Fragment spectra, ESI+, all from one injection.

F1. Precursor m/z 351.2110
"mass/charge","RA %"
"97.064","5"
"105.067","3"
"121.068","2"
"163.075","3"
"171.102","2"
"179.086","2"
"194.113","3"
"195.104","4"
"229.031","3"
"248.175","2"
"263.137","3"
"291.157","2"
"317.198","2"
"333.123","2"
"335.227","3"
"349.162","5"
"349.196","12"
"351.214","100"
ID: Tentative composition C18H32NaO5+. This ion alone may not settle the call. It comes off at 3.7 min.

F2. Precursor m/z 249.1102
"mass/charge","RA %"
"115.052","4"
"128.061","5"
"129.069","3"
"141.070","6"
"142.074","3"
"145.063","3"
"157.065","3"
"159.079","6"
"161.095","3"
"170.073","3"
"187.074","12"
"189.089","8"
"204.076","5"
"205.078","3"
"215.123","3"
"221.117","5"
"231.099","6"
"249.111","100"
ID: Tentative composition C14H17O4+. (p = 0.60). It comes off at 2.7 min.
Peak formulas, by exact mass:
- 115.052 = C9H7+
- 129.069 = C10H9+
- 141.070 = C11H9+
- 145.063 = C10H9O+
- 157.065 = C11H9O+ (C3H8O3 lost)
- 159.079 = C11H11O+ (C3H6O3 lost)
- 161.095 = C11H13O+ (C3H4O3 lost)
- 187.074 = C12H11O2+ (C2H6O2 lost)
- 189.089 = C12H13O2+ (C2H4O2 lost)
- 221.117 = C13H17O3+ (CO lost)
- 231.099 = C14H15O3+ (H2O lost)
- 249.111 = C14H17O4+ (precursor)

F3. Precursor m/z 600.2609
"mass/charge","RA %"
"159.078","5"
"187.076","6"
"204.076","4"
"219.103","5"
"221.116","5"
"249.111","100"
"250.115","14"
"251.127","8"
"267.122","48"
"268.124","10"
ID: Tentatively Lyoniresinol 9'-glucoside, COc1cc(C2c3c(cc(OC)c(O)c3OC)CC(CO)C2COC2OC(CO)C(O)C(O)C2O)cc(OC)c1O or a related isomer (C28H38O13, [M+NH4]+). (p = 0.56). It comes off at 2.6 min.
Candidates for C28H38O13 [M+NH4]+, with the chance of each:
- Lyoniresinol 9'-glucoside, COc1cc(C2c3c(cc(OC)c(O)c3OC)CC(CO)C2COC2OC(CO)C(O)C(O)C2O)cc(OC)c1O: 0.56
- Lyoniresinol 9-glucoside, COc1cc(C2c3c(cc(OC)c(O)c3OC)CC(COC3OC(CO)C(O)C(O)C3O)C2CO)cc(OC)c1O: 0.17
- something else: 0.27
Peak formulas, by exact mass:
- 159.078 = C11H11O+
- 187.076 = C12H11O2+
- 221.116 = C13H17O3+
- 249.111 = C14H17O4+
- 251.127 = C14H19O4+
- 267.122 = C14H19O5+

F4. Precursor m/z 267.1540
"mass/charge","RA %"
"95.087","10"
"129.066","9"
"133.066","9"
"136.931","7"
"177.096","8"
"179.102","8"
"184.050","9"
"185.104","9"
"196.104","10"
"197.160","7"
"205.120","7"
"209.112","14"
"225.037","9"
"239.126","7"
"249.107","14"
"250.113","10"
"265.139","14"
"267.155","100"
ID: Tentative composition C13H24NaO4+. A better scan would help confirm this. It comes off at 2.5 min.

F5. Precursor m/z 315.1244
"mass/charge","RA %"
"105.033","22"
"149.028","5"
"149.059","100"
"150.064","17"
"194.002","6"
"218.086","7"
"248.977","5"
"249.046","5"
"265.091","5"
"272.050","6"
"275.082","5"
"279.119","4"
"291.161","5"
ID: Likely Diethylene glycol dibenzoate, O=C(OCCOCCOC(=O)c1ccccc1)c1ccccc1 (C18H18O5, [M+H]+). (p = 0.86). It comes off at 1.7 min.
Candidates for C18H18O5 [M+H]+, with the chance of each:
- Diethylene glycol dibenzoate, O=C(OCCOCCOC(=O)c1ccccc1)c1ccccc1: 0.86
- something else: 0.14
Peak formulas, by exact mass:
- 105.033 = C7H5O+ benzoyl
- 149.059 = C9H9O2+

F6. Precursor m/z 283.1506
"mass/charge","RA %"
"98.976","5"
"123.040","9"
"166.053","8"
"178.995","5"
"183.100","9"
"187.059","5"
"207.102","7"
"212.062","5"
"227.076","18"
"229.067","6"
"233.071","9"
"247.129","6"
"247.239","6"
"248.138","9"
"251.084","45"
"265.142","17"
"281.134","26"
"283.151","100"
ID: Tentative composition C15H23O5+. A better scan would help confirm this. It comes off at 2.5 min.

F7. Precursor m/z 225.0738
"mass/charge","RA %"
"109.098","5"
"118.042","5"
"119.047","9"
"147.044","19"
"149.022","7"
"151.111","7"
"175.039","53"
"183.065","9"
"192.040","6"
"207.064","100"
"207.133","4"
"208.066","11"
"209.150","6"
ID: Likely Sinapic acid, COc1cc(C=CC(=O)O)cc(OC)c1O (C11H12O5, [M+H]+). Class: Cinnamic acids and derivatives. (p = 0.88). It comes off at 2.7 min.
Candidates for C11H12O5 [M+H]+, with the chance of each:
- Sinapic acid, COc1cc(C=CC(=O)O)cc(OC)c1O: 0.88
- something else: 0.12
Peak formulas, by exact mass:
- 119.047 = C8H7O+
- 147.044 = C9H7O2+ coumaroyl acylium
- 149.022 = C8H5O3+ (C3H8O2 lost)
- 175.039 = C10H7O3+ (CH6O2 lost)
- 183.065 = C9H11O4+ (C2H2O lost)
- 207.064 = C11H11O4+ (H2O lost)

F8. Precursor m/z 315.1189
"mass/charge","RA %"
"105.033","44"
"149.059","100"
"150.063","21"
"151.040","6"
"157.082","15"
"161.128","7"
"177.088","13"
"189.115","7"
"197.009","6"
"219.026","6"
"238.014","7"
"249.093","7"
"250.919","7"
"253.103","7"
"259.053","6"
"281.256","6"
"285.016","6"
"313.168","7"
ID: Likely Diethylene glycol dibenzoate, O=C(OCCOCCOC(=O)c1ccccc1)c1ccccc1 (C18H18O5, [M+H]+). A better scan would help confirm this. (p = 0.79). It comes off at 1.3 min.
Candidates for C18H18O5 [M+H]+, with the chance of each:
- Diethylene glycol dibenzoate, O=C(OCCOCCOC(=O)c1ccccc1)c1ccccc1: 0.79
- something else: 0.21
Peak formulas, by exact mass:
- 105.033 = C7H5O+ benzoyl
- 149.059 = C9H9O2+
- 151.040 = C8H7O3+
- 219.026 = C11H7O5+ (C7H12 lost)

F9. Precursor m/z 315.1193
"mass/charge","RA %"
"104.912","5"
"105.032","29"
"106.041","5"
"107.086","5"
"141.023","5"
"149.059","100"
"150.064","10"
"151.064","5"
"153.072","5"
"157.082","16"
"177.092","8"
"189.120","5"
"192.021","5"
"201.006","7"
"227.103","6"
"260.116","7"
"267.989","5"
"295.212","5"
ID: Likely Diethylene glycol dibenzoate, O=C(OCCOCCOC(=O)c1ccccc1)c1ccccc1 (C18H18O5, [M+H]+). A better scan would help confirm this. (p = 0.74). It comes off at 1.4 min.
Candidates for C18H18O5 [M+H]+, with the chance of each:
- Diethylene glycol dibenzoate, O=C(OCCOCCOC(=O)c1ccccc1)c1ccccc1: 0.74
- something else: 0.26
Peak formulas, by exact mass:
- 105.032 = C7H5O+ benzoyl
- 107.086 = C8H11+
- 149.059 = C9H9O2+
- 177.092 = C11H13O2+
- 227.103 = C15H15O2+ (C3H4O3 lost)

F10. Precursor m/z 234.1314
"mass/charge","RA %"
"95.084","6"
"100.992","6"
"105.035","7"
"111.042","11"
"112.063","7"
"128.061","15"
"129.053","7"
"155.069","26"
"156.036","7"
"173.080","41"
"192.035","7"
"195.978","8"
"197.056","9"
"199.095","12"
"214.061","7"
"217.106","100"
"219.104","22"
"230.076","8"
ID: Tentative composition C10H20NO5+. (p = 0.80). It comes off at 2.7 min.
Peak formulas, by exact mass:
- 95.084 = C7H11+
- 111.042 = C6H7O2+
- 129.053 = C6H9O3+
- 155.069 = C8H11O3+ (C2H9NO2 lost)
- 173.080 = C8H13O4+ (C2H7NO lost)
- 199.095 = C10H15O4+ (H2O + NH3 lost)
- 217.106 = C10H17O5+ (NH3 lost)

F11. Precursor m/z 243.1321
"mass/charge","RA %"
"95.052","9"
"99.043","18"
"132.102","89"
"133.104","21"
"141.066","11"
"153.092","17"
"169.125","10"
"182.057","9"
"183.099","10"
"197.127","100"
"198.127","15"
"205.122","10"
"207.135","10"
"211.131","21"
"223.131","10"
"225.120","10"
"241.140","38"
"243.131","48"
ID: Tentative composition C11H19N2O4+. (p = 0.57). It comes off at 2.3 min.
Candidates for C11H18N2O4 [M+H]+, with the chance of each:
- Pyroglutamylleucine, CC(C)CC(NC(=O)C1CCC(=O)N1)C(=O)O: 0.22
- PyroglutamylIsoleucine, CCC(C)C(NC(=O)C1CCC(=O)N1)C(=O)O: 0.06
- something else: 0.72
Peak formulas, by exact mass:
- 99.043 = C5H7O2+
- 132.102 = C6H14NO2+
- 141.066 = C6H9N2O2+
- 183.099 = C10H15O3+ (CH4N2O lost)
- 197.127 = C10H17N2O2+ (CH2O2 lost)
- 225.120 = C11H17N2O3+ (H2O lost)
- 243.131 = C11H19N2O4+ (precursor)

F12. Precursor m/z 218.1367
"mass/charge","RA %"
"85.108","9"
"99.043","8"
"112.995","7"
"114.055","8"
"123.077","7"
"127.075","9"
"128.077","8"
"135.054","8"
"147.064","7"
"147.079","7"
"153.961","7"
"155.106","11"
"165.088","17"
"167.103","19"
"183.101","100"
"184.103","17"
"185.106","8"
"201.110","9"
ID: Tentative composition C10H20NO4+. (p = 0.59). It comes off at 2.0 min.
Peak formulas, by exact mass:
- 99.043 = C5H7O2+
- 114.055 = C5H8NO2+
- 127.075 = C7H11O2+ (C3H9NO2 lost)
- 147.064 = C6H11O4+ (C4H9N lost)
- 147.079 = C10H11O+ (H9NO3 lost)
- 155.106 = C9H15O2+ (CH5NO2 lost)
- 165.088 = C10H13O2+ (2 H2O + NH3 lost)
- 183.101 = C10H15O3+ (H2O + NH3 lost)
- 201.110 = C10H17O4+ (NH3 lost)

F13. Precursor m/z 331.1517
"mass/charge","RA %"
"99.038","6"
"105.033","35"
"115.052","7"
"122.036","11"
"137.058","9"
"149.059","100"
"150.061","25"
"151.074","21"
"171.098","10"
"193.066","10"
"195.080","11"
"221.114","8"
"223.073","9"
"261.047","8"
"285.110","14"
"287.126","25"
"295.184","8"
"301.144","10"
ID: Ion C19H23O5+, likely [M+H]+ of C19H22O5; structure open. A better scan would help confirm this. (p = 0.78). It comes off at 3.0 min.
Peak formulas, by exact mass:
- 105.033 = C7H5O+
- 115.052 = C9H7+
- 137.058 = C8H9O2+
- 149.059 = C9H9O2+
- 151.074 = C9H11O2+
- 195.080 = C14H11O+
- 221.114 = C13H17O3+
- 285.110 = C17H17O4+ (C2H6O lost)
- 287.126 = C17H19O4+ (C2H4O lost)
- 301.144 = C18H21O4+ (CH2O lost)

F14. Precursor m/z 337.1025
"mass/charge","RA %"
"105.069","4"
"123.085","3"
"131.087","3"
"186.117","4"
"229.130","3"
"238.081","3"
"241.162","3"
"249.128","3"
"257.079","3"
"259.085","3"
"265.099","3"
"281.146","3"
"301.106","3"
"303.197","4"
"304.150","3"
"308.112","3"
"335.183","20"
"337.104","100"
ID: Tentative composition C18H18NaO5+. This ion alone may not settle the call. It comes off at 3.5 min.

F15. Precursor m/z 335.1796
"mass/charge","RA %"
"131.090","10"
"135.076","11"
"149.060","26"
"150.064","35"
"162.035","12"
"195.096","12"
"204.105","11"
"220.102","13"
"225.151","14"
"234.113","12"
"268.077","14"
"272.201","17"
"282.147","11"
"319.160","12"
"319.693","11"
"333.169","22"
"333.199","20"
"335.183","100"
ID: Tentative composition C17H28NaO5+. This ion alone may not settle the call. It comes off at 3.7 min.

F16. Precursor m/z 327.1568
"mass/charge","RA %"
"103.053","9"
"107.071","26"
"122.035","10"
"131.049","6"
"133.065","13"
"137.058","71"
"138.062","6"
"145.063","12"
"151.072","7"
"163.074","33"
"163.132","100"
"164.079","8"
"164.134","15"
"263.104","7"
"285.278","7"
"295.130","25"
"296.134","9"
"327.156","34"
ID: Ion formula C20H23O4+; adduct and structure open. (p = 1.00). It comes off at 2.9 min.
Candidates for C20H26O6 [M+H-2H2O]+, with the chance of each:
- Secoisolariciresinol, COc1cc(CC(CO)C(CO)Cc2ccc(O)c(OC)c2)ccc1O: 0.22
- something else: 0.78
Peak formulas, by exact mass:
- 103.053 = C8H7+
- 107.071 = C4H11O3+
- 131.049 = C9H7O+
- 133.065 = C9H9O+
- 137.058 = C8H9O2+
- 145.063 = C10H9O+
- 163.074 = C10H11O2+
- 263.104 = C18H15O2+ (C2H8O2 lost)
- 295.130 = C19H19O3+ (CH4O lost)
- 327.156 = C20H23O4+ (precursor)

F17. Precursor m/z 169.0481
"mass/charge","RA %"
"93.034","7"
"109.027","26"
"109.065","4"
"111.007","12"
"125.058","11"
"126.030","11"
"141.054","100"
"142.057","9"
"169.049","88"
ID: Ion C8H9O4+, likely [M+H]+ of C8H8O4; structure open. (p = 0.84). It comes off at 2.1 min.
Candidates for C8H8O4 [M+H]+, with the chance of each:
- 2,6-Dimethoxyquinone, COC1=CC(=O)C=C(OC)C1=O: 0.32
- (2-hydroxy-4-methoxyphenyl) formate, COc1ccc(OC=O)c(O)c1: 0.04
- (4-hydroxy-3-methoxyphenyl) formate, COc1cc(OC=O)ccc1O: 0.04
- (3-hydroxy-4-methoxyphenyl) formate, COc1ccc(OC=O)cc1O: 0.04
- 3-methoxy-6-methylcyclohex-5-ene-1,2,4-trione, COC1C(=O)C=C(C)C(=O)C1=O: 0.04
- something else: 0.52
Peak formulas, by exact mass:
- 93.034 = C6H5O+ (C2H4O3 lost)
- 109.027 = C6H5O2+ (C2H4O2 lost)
- 111.007 = C5H3O3+ (C3H6O lost)
- 125.058 = C7H9O2+ (CO2 lost)
- 141.054 = C7H9O3+ (CO lost)
- 169.049 = C8H9O4+ (precursor)

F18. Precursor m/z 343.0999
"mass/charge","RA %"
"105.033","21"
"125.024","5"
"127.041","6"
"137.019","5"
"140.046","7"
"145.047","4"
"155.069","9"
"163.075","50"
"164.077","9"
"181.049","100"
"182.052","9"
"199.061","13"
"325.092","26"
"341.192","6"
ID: Tentatively COc1cc(C(=O)OCC2OC(O)C(O)C(O)C2O)cc(OC)c1O or a related isomer (C15H20O10, [M+H-H2O]+). Class: Tannins. (p = 0.51). It comes off at 2.8 min.
Candidates, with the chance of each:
- COc1cc(C(=O)OCC2OC(O)C(O)C(O)C2O)cc(OC)c1O as [M+H-H2O]+: 0.51
- Benzoic acid + 1O, 2MeO, O-Hex, COc1cc(C(=O)OC2OC(CO)C(O)C(O)C2O)cc(OC)c1O as [M+H-H2O]+: 0.09
- COc1cc2cc(OC)c1OC1OC(COC2=O)C(O)C(O)C1O as [M+H]+: 0.03
- something else: 0.37
Peak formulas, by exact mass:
- 105.033 = C7H5O+
- 125.024 = C6H5O3+
- 145.047 = C6H9O4+
- 155.069 = C8H11O3+
- 163.075 = C10H11O2+
- 181.049 = C9H9O4+
- 199.061 = C9H11O5+
- 325.092 = C15H17O8+ (H2O lost)

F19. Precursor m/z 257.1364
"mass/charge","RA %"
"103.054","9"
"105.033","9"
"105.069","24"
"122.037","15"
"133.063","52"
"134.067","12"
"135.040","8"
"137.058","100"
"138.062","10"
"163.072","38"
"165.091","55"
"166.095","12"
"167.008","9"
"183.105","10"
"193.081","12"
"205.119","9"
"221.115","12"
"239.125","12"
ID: Tentative composition C13H21O5+. A better scan would help confirm this. (p = 0.56). It comes off at 2.4 min.
Candidates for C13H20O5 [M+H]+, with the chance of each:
- 2-[4-(3-Hydroxypropyl)-2-methoxyphenoxy]-1,3-propanediol, COc1cc(CCCO)ccc1OC(CO)CO: 0.20
- 1-[4-(3-hydroxypropyl)-2-methoxyphenoxy]propane-1,3-diol, COc1cc(CCCO)ccc1OC(O)CCO: 0.04
- something else: 0.76
Peak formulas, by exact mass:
- 103.054 = C8H7+
- 105.033 = C7H5O+
- 105.069 = C8H9+
- 133.063 = C9H9O+
- 137.058 = C8H9O2+
- 165.091 = C10H13O2+ (C3H8O3 lost)
- 221.115 = C13H17O3+ (2 H2O lost)
- 239.125 = C13H19O4+ (H2O lost)

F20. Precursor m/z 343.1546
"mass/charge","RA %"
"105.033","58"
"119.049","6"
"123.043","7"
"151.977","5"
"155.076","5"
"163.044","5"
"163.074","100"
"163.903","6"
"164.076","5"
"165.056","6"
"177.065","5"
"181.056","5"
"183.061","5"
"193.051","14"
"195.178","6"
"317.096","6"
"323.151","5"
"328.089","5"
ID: [M+H]+ of C20H22O5; probably Di(propylene glycol) dibenzoate, CC(COCC(C)OC(=O)c1ccccc1)OC(=O)c1ccccc1 or a near isomer. (p = 0.75). It comes off at 2.1 min.
Candidates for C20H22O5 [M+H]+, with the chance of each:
- Di(propylene glycol) dibenzoate, CC(COCC(C)OC(=O)c1ccccc1)OC(=O)c1ccccc1: 0.43
- 2-(2-benzoyloxypropoxy)propyl benzoate, CC(COC(=O)c1ccccc1)OCC(C)OC(=O)c1ccccc1: 0.08
- 3-(3-benzoyloxypropoxy)propyl benzoate, O=C(OCCCOCCCOC(=O)c1ccccc1)c1ccccc1: 0.08
- something else: 0.41
Peak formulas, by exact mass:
- 105.033 = C7H5O+
- 119.049 = C8H7O+
- 123.043 = C7H7O2+
- 163.074 = C10H11O2+

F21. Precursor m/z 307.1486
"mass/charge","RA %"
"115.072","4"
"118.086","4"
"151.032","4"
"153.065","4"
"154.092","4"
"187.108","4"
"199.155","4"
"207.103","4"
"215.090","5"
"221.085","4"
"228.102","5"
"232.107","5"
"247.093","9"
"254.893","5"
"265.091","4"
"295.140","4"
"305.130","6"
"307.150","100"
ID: Tentative composition C15H24NaO5+. This ion alone may not settle the call. It comes off at 3.1 min.

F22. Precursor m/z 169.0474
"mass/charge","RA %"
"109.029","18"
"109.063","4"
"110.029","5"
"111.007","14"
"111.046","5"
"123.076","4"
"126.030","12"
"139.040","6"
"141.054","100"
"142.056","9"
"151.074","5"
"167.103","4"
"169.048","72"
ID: Ion C8H9O4+, likely [M+H]+ of C8H8O4; structure open. (p = 0.80). It comes off at 2.0 min.
Candidates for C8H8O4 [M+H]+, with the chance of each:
- 2,6-Dimethoxyquinone, COC1=CC(=O)C=C(OC)C1=O: 0.30
- 2,5-Dimethoxy-1,4-benzoquinone, COC1=CC(=O)C(OC)=CC1=O: 0.17
- 4,5-dimethoxycyclohexa-3,5-diene-1,2-dione, COC1=CC(=O)C(=O)C=C1OC: 0.09
- 3,5-dimethoxycyclohexa-3,5-diene-1,2-dione, COC1=CC(=O)C(=O)C(OC)=C1: 0.05
- something else: 0.39
Peak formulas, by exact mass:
- 109.029 = C6H5O2+ (C2H4O2 lost)
- 111.007 = C5H3O3+ (C3H6O lost)
- 141.054 = C7H9O3+ (CO lost)
- 169.048 = C8H9O4+ (precursor)

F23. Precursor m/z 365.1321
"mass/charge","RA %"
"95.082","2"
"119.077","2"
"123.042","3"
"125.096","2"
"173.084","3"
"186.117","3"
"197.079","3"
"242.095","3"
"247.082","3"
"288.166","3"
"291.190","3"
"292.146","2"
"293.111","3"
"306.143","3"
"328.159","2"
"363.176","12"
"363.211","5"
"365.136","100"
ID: Tentative composition C20H22NaO5+. This ion alone may not settle the call. It comes off at 3.5 min.

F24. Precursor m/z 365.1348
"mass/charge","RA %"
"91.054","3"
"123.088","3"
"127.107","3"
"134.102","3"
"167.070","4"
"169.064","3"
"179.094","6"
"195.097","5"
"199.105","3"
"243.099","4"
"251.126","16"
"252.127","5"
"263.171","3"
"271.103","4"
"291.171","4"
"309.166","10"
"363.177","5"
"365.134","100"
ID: Ion formula C20H22NaO5+; adduct and structure open. This ion alone may not settle the call. It comes off at 3.3 min.

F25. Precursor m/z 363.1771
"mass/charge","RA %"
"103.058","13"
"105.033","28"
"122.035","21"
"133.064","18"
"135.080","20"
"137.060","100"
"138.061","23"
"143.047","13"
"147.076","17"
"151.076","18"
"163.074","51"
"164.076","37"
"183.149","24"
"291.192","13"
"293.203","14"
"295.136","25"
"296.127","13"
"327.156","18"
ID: Tentatively Secoisolariciresinol, COc1cc(CC(CO)C(CO)Cc2ccc(O)c(OC)c2)ccc1O or a related isomer (C20H26O6, [M+H]+). (p = 0.56). It comes off at 3.2 min.
Candidates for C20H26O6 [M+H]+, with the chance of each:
- Secoisolariciresinol, COc1cc(CC(CO)C(CO)Cc2ccc(O)c(OC)c2)ccc1O: 0.35
- Tetrahydrodehydrodiconiferyl alcohol, COc1cc(CC(CO)c2cc(CCCO)cc(OC)c2O)ccc1O: 0.12
- COc1cc(CC(CO)C(CO)Cc2ccc(O)c(CO)c2)ccc1O: 0.08
- something else: 0.45
Peak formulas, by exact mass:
- 105.033 = C7H5O+
- 133.064 = C9H9O+
- 135.080 = C9H11O+
- 137.060 = C8H9O2+
- 143.047 = C10H7O+
- 151.076 = C9H11O2+
- 163.074 = C10H11O2+
- 291.192 = C18H27O3+ (C2O3 lost)
- 327.156 = C20H23O4+ (2 H2O lost)

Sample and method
Organism or sample type: Homo sapiens
Acquired on: maXis
Sample metadata: material: skin swab
Dataset: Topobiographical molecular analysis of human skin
